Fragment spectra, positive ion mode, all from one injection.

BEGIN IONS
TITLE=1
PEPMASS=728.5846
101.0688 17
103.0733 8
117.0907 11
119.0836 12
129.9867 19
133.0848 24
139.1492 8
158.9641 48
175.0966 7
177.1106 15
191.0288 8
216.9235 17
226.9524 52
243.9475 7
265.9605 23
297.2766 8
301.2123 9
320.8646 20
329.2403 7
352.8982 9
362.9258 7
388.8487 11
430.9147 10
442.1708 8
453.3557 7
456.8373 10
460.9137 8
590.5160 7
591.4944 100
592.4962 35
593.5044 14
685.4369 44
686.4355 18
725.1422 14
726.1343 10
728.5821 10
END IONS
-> Best ion formula, uncertain: C38H82NO11+. This scan alone may not settle the call. tR 14.7 min.

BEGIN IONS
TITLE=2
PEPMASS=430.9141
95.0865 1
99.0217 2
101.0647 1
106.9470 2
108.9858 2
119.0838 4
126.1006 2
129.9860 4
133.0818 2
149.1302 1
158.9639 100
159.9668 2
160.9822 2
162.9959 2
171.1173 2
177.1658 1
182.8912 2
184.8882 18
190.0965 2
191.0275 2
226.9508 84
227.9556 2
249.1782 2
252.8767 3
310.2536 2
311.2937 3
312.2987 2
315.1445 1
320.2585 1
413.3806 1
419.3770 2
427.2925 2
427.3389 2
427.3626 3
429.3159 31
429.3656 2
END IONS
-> Reads as inorganic or metal-containing ion. tR 14.8 min.

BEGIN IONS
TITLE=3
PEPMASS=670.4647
95.0835 8 C7H11+
97.0996 3
99.1151 1
107.0838 4 C8H11+
109.0994 5 C8H13+
111.0426 11 C6H7O2+
119.0840 100 C9H11+
120.0875 9
121.0894 1
123.1155 3
129.0531 8 C6H9O3+
133.0636 4
135.0790 19 C9H11O+
136.0828 2
137.1307 2
158.9635 5
221.2254 4
226.9514 10
239.2367 35 C16H31O+
240.2395 7
265.9621 4
283.2641 2
311.2944 2
362.9270 2
367.2849 3
368.2870 1
385.2945 25
386.2972 6
387.3006 2
501.3577 3
519.3671 13 C31H51O6+
520.3685 5
521.3750 2
653.4405 3
654.4432 1
666.5333 2
END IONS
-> Best ion formula, uncertain: C40H64NO7+. tR 15.0 min.

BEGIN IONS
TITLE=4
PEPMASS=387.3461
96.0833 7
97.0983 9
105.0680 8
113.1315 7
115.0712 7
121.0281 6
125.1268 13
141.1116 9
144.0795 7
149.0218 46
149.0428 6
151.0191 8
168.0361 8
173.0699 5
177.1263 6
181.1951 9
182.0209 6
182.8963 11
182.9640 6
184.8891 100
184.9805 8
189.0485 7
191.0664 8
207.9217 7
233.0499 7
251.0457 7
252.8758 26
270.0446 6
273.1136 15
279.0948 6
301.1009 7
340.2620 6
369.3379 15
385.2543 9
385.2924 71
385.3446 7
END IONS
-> Best ion formula, uncertain: C23H47O4+. This scan alone may not settle the call. Some main peaks are unassigned, so the spectrum may be mixed. tR 14.6 min.

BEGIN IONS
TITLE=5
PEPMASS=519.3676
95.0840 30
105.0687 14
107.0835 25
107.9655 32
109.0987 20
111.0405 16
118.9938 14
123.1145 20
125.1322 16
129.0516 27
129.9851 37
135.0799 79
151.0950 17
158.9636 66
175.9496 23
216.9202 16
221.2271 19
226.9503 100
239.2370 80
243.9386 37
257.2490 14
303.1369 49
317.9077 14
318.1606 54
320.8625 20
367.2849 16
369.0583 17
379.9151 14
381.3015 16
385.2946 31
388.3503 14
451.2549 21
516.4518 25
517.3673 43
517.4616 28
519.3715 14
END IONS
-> By mass alone: 125.1322 C9H17+. tR 15.0 min.

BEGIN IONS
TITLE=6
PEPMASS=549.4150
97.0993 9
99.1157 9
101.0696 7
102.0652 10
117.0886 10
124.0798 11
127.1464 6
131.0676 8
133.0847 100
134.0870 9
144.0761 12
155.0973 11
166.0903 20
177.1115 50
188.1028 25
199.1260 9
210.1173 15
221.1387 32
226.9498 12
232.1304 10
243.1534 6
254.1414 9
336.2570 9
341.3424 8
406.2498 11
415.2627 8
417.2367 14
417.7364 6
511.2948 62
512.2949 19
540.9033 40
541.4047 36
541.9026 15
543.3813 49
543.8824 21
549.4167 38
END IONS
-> By mass alone: 127.1464 C9H19+, 101.0696 C4H9N2O+, 99.1157 C7H15+, 97.0993 C7H13+. tR 14.4 min.

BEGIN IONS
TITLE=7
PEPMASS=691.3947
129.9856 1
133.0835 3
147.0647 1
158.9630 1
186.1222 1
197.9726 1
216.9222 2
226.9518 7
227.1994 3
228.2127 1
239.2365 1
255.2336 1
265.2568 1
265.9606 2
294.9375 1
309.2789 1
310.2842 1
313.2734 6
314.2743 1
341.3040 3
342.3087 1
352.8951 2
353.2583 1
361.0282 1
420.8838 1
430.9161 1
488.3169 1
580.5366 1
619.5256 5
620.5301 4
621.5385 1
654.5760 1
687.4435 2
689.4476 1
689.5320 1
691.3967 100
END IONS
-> Precursor loses C8H13NO5 to 488.3169. tR 15.0 min.

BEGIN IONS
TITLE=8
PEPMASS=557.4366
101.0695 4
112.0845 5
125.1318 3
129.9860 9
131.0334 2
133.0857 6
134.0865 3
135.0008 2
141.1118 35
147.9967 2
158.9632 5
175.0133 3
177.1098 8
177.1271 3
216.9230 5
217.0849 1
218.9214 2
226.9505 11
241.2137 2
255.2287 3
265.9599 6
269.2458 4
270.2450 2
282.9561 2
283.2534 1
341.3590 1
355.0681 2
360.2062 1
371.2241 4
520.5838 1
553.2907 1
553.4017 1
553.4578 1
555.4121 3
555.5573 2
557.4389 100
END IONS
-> Best ion formula, uncertain: C30H62NaO7+. This ion alone may not settle the call. tR 14.8 min.

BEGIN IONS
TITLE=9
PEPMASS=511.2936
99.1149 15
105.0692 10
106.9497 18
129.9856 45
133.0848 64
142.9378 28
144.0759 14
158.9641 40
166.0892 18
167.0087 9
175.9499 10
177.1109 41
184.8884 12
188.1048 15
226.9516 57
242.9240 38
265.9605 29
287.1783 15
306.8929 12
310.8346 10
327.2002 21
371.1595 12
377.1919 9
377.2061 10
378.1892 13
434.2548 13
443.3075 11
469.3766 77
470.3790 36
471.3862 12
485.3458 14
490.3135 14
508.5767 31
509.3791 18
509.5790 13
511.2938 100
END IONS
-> Best ion formula, uncertain: C29H45NaO4P+. This ion alone may not settle the call. Some main peaks are unassigned, so the spectrum may be mixed. tR 14.5 min.

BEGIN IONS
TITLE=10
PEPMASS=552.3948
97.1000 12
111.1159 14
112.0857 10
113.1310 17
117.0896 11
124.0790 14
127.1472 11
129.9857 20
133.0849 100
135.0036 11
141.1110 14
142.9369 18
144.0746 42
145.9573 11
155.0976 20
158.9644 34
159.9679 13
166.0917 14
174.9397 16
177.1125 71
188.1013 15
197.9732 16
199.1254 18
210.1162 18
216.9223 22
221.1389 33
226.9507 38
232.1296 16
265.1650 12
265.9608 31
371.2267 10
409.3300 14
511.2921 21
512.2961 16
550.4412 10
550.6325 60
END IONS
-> By mass alone: 127.1472 C9H19+, 113.1310 C8H17+, 111.1159 C8H15+, 97.1000 C7H13+. tR 14.5 min.

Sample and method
Species: Photorhabdus
Acquired on: impact
Preparation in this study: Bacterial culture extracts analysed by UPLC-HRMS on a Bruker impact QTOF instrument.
Dataset: Xenorhabdus Photorhabdus GoetheUni
